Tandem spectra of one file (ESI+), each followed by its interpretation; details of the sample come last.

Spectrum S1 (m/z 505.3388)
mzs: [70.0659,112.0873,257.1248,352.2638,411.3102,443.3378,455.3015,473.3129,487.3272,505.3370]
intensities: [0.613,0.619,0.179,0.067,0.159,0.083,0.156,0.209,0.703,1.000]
ann: ["C4H8N+","C5H10N3+","C10H17N4O4+","C24H34NO+",null,"C26H43N4O2+ loss of CH2O3","C26H39N4O3+ loss of CH6O2","C26H41N4O4+ loss of CH4O","C27H43N4O4+ loss of H2O","precursor"]
Call: Ion formula probably C27H45N4O5+. Estimated probability 0.66. Retention time: 6.4 min.

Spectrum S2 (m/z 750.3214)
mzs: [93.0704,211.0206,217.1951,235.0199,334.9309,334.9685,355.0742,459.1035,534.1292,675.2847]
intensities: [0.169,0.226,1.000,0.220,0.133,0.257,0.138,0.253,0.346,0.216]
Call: Fragments with one fitting formula: 93.0704 C7H9+. Retention time: 5.9 min.

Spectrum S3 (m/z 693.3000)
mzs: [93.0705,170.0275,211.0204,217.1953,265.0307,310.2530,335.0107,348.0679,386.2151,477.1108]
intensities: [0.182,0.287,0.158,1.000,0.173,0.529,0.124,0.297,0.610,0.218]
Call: Fragments with one fitting formula: 93.0705 C7H9+. Retention time: 6.2 min.

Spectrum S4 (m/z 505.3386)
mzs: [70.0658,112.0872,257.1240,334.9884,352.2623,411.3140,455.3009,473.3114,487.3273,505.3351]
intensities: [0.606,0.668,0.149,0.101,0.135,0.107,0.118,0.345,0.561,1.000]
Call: Losses from the precursor: H2O to 487.3273, CH4O to 473.3114. Fragments with one fitting formula: 70.0658 C4H8N+. Formula candidates: C27H45N4O5+, score 0.41. Retention time: 6.4 min.

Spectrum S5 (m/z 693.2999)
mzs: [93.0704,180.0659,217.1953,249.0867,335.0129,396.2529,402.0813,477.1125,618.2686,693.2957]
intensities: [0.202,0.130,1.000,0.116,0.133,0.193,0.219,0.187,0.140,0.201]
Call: Losses from the precursor: C2H5NO2 to 618.2686. Fragments with one fitting formula: 93.0704 C7H9+. Retention time: 6.4 min.

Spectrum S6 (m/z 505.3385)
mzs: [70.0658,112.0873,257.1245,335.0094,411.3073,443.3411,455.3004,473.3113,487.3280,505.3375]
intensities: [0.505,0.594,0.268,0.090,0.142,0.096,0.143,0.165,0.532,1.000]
ann: ["C4H8N+","C5H10N3+","C10H17N4O4+",null,null,null,"C26H39N4O3+ loss of CH6O2","C26H41N4O4+ loss of CH4O","C27H43N4O4+ loss of H2O","precursor"]
Call: Ion formula probably C27H45N4O5+. Estimated probability 0.66. Retention time: 6.4 min.

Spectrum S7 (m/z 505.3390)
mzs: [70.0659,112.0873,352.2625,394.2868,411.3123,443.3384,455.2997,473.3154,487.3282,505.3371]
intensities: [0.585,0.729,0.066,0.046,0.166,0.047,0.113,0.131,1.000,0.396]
ann: ["C4H8N+","C5H10N3+",null,"C25H36N3O+",null,"C26H43N4O2+ loss of CH2O3","C26H39N4O3+ loss of CH6O2",null,"C27H43N4O4+ loss of H2O","precursor"]
Call: Ion formula probably C27H45N4O5+. Estimated probability 0.66. Retention time: 6.3 min.

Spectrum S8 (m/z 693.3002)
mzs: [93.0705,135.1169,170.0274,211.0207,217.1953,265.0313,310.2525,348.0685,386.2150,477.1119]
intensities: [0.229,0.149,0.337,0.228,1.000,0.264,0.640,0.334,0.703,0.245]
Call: Fragments with one fitting formula: 135.1169 C10H15+, 93.0705 C7H9+. Retention time: 6.1 min.

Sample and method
Organism: Elettaria cardamomum
MS platform: Orbitrap Fusion
Setting: botanical garden, adult live plants
Material: leaf
Data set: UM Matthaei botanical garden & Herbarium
Keywords: Plant peptides
MassIVE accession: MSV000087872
